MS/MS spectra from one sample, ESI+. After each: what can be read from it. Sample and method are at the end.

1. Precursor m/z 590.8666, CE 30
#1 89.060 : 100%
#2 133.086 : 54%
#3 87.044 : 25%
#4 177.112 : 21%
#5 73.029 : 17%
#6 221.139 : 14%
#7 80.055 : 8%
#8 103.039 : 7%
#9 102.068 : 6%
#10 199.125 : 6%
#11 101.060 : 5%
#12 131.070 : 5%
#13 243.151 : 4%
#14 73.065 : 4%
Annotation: Likely multiply charged ion. Another ion of the same compound would help confirm this. The spectrum may be mixed. tR 540 s.

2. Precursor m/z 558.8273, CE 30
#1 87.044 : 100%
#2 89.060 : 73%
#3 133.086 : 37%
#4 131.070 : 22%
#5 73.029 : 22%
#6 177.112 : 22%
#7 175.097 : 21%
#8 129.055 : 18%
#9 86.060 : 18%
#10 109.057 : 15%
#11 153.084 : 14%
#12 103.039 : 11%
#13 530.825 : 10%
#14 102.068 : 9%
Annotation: Small ions: 131.070 C6H11O3+, 129.055 C6H9O3+, 103.039 C4H7O3+, 89.060 C4H9O2+, 87.044 C4H7O2+, 86.060 C4H8NO+, 73.029 C3H5O2+. No formula scored well. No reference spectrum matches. The spectrum may be mixed. tR 542 s.

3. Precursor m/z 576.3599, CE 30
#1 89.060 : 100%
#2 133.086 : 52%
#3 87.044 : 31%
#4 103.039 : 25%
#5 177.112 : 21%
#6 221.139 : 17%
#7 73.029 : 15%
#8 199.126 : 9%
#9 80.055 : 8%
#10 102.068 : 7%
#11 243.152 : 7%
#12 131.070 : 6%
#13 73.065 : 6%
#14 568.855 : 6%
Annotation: Small ions: 131.070 C6H11O3+, 103.039 C4H7O3+, 89.060 C4H9O2+, 87.044 C4H7O2+, 73.065 C4H9O+, 73.029 C3H5O2+. No formula scored well. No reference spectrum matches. The spectrum may be mixed. tR 540 s.

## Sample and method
Mass spectrometer: Thermo Scientific Q Exactive Plus
Repository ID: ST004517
